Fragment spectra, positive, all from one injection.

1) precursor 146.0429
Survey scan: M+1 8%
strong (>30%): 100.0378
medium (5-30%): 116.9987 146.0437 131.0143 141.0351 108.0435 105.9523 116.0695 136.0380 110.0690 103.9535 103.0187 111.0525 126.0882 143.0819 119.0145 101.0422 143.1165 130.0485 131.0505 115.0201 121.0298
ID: Mass differences fit CH2O2 to 100.0378. Fragments with one fitting formula: 130.0485 C5H8NO3+, 100.0378 C4H6NO2+. Formula candidates: C5H8NO4+ (16% of fragment height). Observed at 13.2 min. CE 9.

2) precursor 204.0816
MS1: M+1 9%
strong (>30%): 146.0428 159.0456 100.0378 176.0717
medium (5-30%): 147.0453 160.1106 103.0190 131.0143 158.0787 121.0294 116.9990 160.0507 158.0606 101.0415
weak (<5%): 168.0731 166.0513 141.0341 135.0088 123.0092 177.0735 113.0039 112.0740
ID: No annotation. Observed at 13.2 min. CE 14.

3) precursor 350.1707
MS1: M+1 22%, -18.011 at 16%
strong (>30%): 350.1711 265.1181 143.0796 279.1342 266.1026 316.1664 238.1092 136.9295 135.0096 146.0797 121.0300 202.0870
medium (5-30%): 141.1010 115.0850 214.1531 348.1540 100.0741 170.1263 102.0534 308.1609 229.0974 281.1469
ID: Mass differences fit C2H2O to 308.1609. Fragments with one fitting formula: 146.0797 C6H12NO3+, 143.0796 C6H11N2O2+, 115.0850 C5H11N2O+, 102.0534 C4H8NO2+. Observed at 13.2 min. CE 26.

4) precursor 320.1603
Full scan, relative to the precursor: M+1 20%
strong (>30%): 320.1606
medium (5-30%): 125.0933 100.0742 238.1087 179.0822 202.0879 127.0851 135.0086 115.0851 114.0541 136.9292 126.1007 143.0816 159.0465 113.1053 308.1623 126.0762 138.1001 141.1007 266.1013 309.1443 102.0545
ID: Fragments with one fitting formula: 126.1007 C6H12N3+, 115.0851 C5H11N2O+, 114.0541 C5H8NO2+, 102.0545 C4H8NO2+. Observed at 13.2 min. CE 23.

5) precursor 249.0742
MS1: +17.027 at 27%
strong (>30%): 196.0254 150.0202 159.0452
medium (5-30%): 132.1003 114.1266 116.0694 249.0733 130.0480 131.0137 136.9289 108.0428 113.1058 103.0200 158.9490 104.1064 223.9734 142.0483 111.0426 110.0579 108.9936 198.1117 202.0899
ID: Fragments with one fitting formula: 142.0483 C6H8NO3+, 130.0480 C5H8NO3+, 116.0694 C5H10NO2+, 113.1058 C6H13N2+, 104.1064 C5H14NO+. Observed at 13.2 min. CE 17.

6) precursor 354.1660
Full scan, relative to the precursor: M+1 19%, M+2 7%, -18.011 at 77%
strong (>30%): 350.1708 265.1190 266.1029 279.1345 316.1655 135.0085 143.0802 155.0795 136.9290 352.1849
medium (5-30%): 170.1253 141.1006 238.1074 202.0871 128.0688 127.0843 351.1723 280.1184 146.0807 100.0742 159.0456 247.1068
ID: Mass differences fit C2H5NO2 to 279.1345. Fragments with one fitting formula: 146.0807 C6H12NO3+, 143.0802 C6H11N2O2+. Observed at 13.2 min. CE 26.

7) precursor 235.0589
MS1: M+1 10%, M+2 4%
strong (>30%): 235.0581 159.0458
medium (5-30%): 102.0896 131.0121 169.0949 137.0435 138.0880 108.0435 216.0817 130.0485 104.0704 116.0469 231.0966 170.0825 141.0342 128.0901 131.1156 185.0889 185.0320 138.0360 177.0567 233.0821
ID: Fragments with one fitting formula: 130.0485 C5H8NO3+, 104.0704 C4H10NO2+. Observed at 13.3 min. CE 16.

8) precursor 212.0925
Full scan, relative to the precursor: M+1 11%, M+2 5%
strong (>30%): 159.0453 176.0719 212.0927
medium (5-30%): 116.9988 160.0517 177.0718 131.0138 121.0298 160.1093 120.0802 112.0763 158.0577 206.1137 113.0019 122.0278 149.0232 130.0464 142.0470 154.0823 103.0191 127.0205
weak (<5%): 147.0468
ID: Mass differences fit 2 H2O to 176.0719. Fragments with one fitting formula: 120.0802 C8H10N+. Formula candidates: C7H18NO4S+ (36% of fragment height). Observed at 13.3 min. CE 14.5.

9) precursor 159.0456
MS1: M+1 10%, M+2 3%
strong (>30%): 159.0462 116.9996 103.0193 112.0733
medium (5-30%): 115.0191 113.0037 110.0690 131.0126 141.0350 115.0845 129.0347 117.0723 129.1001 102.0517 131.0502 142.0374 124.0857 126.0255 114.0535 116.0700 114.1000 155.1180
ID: Mass differences fit H2O to 141.0350, CH2O to 129.0347, C3H6 to 116.9996, C2H6O to 113.0037. Observed at 13.3 min. CE 10.

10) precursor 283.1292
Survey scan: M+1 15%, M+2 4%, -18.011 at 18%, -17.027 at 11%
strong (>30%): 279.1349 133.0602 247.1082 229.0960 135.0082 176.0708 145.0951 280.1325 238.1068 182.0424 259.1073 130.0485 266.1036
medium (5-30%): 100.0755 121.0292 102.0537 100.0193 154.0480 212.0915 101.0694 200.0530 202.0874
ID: Tentative composition C10H23N2O5S+. This scan alone may not settle the call. Observed at 13.3 min. CE 20.

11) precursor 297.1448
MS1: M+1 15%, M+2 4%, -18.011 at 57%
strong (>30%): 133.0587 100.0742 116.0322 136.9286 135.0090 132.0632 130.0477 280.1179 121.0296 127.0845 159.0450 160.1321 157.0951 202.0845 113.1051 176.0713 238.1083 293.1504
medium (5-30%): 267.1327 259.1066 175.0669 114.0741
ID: Mass differences fit NH3 to 280.1179. Fragments with one fitting formula: 160.1321 C8H18NO2+. Observed at 13.3 min. CE 21.

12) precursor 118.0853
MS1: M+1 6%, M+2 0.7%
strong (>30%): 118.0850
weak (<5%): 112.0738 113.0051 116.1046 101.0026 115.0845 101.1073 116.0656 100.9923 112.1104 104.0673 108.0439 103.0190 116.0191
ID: The ion is C5H12NO2+. This scan alone may not settle the call. Observed at 13.3 min. CE 7.

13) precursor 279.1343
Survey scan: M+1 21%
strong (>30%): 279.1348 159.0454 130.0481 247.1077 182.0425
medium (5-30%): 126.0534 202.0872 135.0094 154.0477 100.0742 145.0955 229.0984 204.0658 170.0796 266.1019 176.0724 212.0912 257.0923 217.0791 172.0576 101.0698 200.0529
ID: Mass differences fit CH4O to 247.1077. Formula candidates: C11H23N2O4S+ (64% of fragment height). The first would be C11H22N2O4S as [M+H]+. Assuming C11H23N2O4S+: main product ions: 247.1077 C10H19N2O3S+, 229.0984 C10H17N2O2S+, 202.0872 C9H16NO2S+, 176.0724 C7H14NO2S+, 170.0796 C8H12NO3+, 159.0454 C7H11O2S+, 145.0955 C6H13N2O2+, 135.0094 C4H7O3S+, 130.0481 C5H8NO3+, 126.0534 C6H8NO2+, 101.0698 C4H9N2O+, 100.0742 C5H10NO+. Observed at 13.3 min. CE 20.

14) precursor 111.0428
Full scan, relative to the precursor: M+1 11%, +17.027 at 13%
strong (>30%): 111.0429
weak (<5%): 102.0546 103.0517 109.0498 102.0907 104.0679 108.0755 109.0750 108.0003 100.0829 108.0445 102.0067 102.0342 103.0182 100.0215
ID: Tentative composition C6H7O2+. May be an in-source fragment. Observed at 13.3 min. CE 6.

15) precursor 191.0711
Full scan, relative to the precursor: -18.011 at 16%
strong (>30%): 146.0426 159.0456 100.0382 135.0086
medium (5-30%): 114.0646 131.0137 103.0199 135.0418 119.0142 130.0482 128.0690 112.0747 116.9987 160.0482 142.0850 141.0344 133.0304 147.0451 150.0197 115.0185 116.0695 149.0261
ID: Mass differences fit CH4O to 159.0456, C4H8 to 135.0086. Fragments with one fitting formula: 116.0695 C5H10NO2+, 114.0646 C4H8N3O+. Observed at 13.3 min. CE 13.

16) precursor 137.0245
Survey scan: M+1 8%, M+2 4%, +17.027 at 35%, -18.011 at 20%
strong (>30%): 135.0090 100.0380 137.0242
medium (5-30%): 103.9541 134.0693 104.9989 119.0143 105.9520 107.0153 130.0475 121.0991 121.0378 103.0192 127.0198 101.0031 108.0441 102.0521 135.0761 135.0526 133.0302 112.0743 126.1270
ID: Mass differences fit H2O to 119.0143, CH4O to 104.9989. Observed at 13.4 min. CE 8.5.

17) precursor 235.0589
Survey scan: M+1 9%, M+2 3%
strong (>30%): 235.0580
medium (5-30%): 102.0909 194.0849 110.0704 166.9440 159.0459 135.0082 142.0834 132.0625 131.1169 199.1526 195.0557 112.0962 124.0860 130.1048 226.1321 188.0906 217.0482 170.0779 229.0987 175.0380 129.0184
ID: Mass differences fit H2O to 217.0482, C2H4O2 to 175.0380. Fragments with one fitting formula: 102.0909 C5H12NO+. Observed at 13.4 min. CE 16.

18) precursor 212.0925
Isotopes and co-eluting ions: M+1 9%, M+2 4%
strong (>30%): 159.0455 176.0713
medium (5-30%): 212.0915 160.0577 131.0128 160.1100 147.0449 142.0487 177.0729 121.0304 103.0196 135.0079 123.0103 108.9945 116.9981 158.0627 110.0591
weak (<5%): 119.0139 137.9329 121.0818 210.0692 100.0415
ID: Mass differences fit 2 H2O to 176.0713. Fragments with one fitting formula: 142.0487 C6H8NO3+. Observed at 13.4 min. CE 14.5.

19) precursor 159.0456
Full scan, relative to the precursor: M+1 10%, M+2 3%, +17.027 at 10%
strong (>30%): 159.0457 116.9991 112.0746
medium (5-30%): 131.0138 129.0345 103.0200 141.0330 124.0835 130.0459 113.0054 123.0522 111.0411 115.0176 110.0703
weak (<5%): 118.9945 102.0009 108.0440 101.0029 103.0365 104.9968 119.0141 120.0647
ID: Mass differences fit C2H4 to 131.0138, CH2O to 129.0345, C3H6 to 116.9991. Observed at 13.4 min. CE 10.

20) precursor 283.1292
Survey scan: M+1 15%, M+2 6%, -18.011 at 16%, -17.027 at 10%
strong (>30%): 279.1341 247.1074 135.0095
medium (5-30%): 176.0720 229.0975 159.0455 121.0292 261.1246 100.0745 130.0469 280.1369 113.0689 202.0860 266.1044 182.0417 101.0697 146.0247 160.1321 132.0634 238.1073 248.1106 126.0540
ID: Tentative composition C10H23N2O5S+. This scan alone may not settle the call. Observed at 13.4 min. CE 20.

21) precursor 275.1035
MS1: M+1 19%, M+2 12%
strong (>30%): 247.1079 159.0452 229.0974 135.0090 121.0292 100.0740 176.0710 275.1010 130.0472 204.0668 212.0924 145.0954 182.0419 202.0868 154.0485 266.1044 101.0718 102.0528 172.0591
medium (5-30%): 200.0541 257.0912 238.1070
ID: Mass differences fit CO to 247.1079, CH2O2 to 229.0974. Formula candidates: C11H19N2O4S+ (59% of fragment height). The first would be C11H18N2O4S as [M+H]+. Assuming C11H19N2O4S+: fragments: 247.1079 C10H19N2O3S+, 229.0974 C10H17N2O2S+, 204.0668 C8H14NO3S+, 202.0868 C9H16NO2S+, 172.0591 C7H10NO4+, 159.0452 C7H11O2S+, 154.0485 C7H8NO3+, 145.0954 C6H13N2O2+, 135.0090 C4H7O3S+, 100.0740 C5H10NO+. Observed at 13.4 min. CE 20.

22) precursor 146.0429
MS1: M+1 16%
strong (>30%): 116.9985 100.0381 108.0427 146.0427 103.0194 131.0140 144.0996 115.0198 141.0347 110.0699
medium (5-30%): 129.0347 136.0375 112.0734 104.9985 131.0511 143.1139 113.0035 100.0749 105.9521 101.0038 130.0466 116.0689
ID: Mass differences fit CH2O2 to 100.0381. Fragments with one fitting formula: 100.0381 C4H6NO2+. Observed at 13.4 min. CE 9.

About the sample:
Organism: Homo sapiens
Acquired on: Agilent 6550 QTOF
Method: HILIC positive mode
Material: follicular fluid
Run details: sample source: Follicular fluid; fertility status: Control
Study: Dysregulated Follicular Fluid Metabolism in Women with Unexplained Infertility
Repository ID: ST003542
